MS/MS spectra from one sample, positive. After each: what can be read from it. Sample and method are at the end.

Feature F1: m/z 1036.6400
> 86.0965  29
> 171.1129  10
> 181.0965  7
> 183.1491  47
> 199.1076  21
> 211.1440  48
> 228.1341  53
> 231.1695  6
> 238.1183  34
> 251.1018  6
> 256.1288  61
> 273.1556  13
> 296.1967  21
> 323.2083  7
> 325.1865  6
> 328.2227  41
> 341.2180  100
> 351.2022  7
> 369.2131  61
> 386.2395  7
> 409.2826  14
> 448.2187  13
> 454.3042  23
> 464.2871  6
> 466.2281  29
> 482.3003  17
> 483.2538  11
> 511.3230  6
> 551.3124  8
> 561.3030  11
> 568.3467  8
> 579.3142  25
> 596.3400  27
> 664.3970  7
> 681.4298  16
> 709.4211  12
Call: Low-mass fragments fit 171.1129 C8H15N2O2+, 86.0965 C5H12N+. Observed at 4.1 min.

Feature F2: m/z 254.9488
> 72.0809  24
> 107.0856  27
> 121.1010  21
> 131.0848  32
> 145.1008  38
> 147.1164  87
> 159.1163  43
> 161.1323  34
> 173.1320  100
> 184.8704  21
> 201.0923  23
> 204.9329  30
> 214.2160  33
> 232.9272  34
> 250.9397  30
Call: No annotation. Observed at 5.0 min.

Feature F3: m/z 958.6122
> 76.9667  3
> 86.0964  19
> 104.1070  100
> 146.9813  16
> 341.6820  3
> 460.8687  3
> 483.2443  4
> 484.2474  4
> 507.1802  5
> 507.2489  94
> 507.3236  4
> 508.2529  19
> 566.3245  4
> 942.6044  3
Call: Low-mass fragments fit 104.1070 C5H14NO+, 86.0964 C5H12N+. Observed at 6.7 min.

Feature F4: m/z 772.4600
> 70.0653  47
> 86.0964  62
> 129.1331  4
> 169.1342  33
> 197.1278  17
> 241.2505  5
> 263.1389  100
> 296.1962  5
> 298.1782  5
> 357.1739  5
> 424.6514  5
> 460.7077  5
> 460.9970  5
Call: Low-mass fragments fit 86.0964 C5H12N+, 70.0653 C4H8N+. Observed at 4.2 min.

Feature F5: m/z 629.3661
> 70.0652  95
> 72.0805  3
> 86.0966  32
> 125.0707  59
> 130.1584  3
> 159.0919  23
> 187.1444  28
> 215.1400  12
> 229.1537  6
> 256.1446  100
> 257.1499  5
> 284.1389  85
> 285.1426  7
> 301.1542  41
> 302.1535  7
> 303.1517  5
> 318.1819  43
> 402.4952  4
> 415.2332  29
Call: Best ion formula, uncertain: C32H49N6O7+. Observed at 4.1 min.
Annotated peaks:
- 70.0652: C4H8N+
- 86.0966: C5H12N+
- 125.0707: C6H9N2O+
- 159.0919: C10H11N2+
- 187.1444: C9H19N2O2+
- 229.1537: C11H21N2O3+
- 256.1446: C15H18N3O+
- 284.1389: C16H18N3O2+
- 301.1542: C17H21N2O3+
- 302.1535: C21H20NO+
- 318.1819: C17H24N3O3+
- 415.2332: C22H31N4O4+

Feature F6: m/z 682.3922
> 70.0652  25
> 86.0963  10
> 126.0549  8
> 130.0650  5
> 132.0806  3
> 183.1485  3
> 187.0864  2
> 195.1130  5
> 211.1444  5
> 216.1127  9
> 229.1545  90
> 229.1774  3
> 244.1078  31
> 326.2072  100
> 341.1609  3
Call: Low-mass fragments fit 126.0549 C6H8NO2+, 86.0963 C5H12N+, 70.0652 C4H8N+. Observed at 4.2 min.

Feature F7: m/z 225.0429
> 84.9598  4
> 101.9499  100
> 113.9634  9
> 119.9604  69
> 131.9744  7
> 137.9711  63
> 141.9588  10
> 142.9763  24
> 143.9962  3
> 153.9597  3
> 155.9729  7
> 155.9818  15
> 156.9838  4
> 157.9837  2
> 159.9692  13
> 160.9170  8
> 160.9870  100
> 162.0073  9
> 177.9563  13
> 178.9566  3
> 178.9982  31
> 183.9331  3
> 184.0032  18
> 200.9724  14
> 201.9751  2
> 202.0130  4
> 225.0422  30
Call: Reads as inorganic or metal-containing ion. Observed at 5.5 min.

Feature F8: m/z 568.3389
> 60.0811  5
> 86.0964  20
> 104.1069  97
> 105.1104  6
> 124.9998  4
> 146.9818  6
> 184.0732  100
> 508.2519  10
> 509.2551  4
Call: Tentatively the lipid LPC 22:6 (C30H50NO7P, [M+H]+). Observed at 6.7 min.
Annotated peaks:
- 60.0811: C3H10N+
- 86.0964: C5H12N+
- 104.1069: C5H14NO+
- 124.9998: C2H6O4P+
- 184.0732: C5H15NO4P+

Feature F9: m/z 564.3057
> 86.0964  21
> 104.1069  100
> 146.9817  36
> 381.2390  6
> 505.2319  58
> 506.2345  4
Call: Tentatively the lipid LPC 20:5 (C28H48NO7P, [M+Na]+). Observed at 6.3 min.
Annotated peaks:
- 86.0964: C5H12N+
- 104.1069: C5H14NO+
- 146.9817: C2H5NaO4P+
- 505.2319: C25H39NaO7P+ (C3H9N lost)

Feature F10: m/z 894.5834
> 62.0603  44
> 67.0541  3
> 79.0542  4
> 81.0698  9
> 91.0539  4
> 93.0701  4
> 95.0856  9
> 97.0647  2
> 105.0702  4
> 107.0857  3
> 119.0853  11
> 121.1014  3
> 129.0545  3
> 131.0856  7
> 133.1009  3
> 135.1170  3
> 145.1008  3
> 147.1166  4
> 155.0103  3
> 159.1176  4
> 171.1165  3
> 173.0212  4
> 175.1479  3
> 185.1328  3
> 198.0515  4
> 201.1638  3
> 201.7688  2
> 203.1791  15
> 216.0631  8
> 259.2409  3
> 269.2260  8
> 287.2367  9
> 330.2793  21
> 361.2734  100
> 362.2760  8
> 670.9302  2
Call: Low-mass fragments fit 131.0856 C10H11+, 119.0853 C9H11+, 95.0856 C7H11+, 81.0698 C6H9+, 62.0603 C2H8NO+. Observed at 6.7 min.

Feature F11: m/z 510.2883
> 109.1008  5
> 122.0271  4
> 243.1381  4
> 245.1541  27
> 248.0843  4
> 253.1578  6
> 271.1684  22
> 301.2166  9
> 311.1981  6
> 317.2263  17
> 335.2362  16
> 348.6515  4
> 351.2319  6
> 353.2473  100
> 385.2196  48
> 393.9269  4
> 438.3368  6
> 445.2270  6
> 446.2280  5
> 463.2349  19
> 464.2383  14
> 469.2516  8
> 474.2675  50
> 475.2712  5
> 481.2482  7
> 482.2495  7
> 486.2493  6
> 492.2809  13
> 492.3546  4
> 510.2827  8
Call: Likely formula C27H43NO6S ([M+H]+, ion C27H44NO6S+). Observed at 4.9 min.
Annotated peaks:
- 109.1008: C8H13+
- 122.0271: C3H8NO2S+
- 245.1541: C16H21O2+
- 253.1578: C18H21O+
- 271.1684: C18H23O2+
- 301.2166: C20H29O2+
- 317.2263: C24H29+
- 335.2362: C24H31O+
- 351.2319: C24H31O2+
- 353.2473: C24H33O2+
- 385.2196: C24H33O2S+
- 474.2675: C27H40NO4S+ (2 H2O lost)
- 510.2827: C27H44NO6S+ precursor

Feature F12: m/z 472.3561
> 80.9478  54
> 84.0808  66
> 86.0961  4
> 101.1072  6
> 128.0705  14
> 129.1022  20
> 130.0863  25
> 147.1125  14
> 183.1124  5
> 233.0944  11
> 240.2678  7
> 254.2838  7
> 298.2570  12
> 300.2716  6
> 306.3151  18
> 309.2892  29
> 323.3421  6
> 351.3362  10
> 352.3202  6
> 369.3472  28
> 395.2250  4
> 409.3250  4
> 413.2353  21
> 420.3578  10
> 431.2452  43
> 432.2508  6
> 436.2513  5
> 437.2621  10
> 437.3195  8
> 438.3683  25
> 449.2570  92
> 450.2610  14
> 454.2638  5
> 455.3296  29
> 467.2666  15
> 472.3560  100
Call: Precursor loses NH3 to 455.3296, H2S to 438.3683. Low-mass fragments fit 147.1125 C6H15N2O2+, 130.0863 C6H12NO2+, 129.1022 C6H13N2O+, 128.0705 C6H10NO2+, 101.1072 C5H13N2+, 84.0808 C5H10N+. Observed at 6.7 min.

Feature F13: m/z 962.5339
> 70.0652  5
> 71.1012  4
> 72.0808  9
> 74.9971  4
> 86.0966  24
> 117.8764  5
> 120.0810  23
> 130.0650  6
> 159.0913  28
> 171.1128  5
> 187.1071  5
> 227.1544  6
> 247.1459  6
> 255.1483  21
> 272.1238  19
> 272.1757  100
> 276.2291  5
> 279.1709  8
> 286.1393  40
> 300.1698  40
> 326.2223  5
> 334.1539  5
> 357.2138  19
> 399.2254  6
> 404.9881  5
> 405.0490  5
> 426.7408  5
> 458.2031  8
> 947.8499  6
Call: Low-mass fragments fit 171.1128 C8H15N2O2+, 159.0913 C10H11N2+, 130.0650 C9H8N+, 120.0810 C8H10N+, 86.0966 C5H12N+, 72.0808 C4H10N+, 70.0652 C4H8N+. Observed at 4.7 min.

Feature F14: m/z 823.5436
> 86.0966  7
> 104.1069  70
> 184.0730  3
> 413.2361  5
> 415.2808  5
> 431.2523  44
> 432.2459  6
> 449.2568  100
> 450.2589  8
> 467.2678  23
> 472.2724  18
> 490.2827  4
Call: Low-mass fragments fit 104.1069 C5H14NO+, 86.0966 C5H12N+. Observed at 6.7 min.

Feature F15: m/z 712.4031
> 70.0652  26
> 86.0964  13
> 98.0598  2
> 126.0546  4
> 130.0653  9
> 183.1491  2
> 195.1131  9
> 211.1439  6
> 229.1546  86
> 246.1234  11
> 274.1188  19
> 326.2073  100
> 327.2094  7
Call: Best ion formula, uncertain: C36H54N7O8+. Another ion of the same compound would help confirm this. Observed at 4.1 min.
Annotated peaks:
- 70.0652: C4H8N+
- 86.0964: C5H12N+
- 130.0653: C9H8N+
- 195.1131: C10H15N2O2+
- 211.1439: C11H19N2O2+
- 229.1546: C11H21N2O3+
- 246.1234: C13H16N3O2+
- 274.1188: C14H16N3O3+
- 326.2073: C16H28N3O4+

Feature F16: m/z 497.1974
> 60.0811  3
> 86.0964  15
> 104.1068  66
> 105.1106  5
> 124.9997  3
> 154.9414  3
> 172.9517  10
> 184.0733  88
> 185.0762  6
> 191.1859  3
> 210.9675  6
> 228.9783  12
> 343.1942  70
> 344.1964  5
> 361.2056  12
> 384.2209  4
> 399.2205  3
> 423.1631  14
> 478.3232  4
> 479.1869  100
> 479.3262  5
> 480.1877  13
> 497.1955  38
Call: Precursor loses H2O to 479.1869. Low-mass fragments fit 104.1068 C5H14NO+, 86.0964 C5H12N+. Observed at 6.6 min.

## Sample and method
Study organism: Mammalia
Instrument: Q Exactive
Extract: 50% methanol
Material: in vitro digested food
Method: LC-MS/MS, Q Exactive, DDA
Study: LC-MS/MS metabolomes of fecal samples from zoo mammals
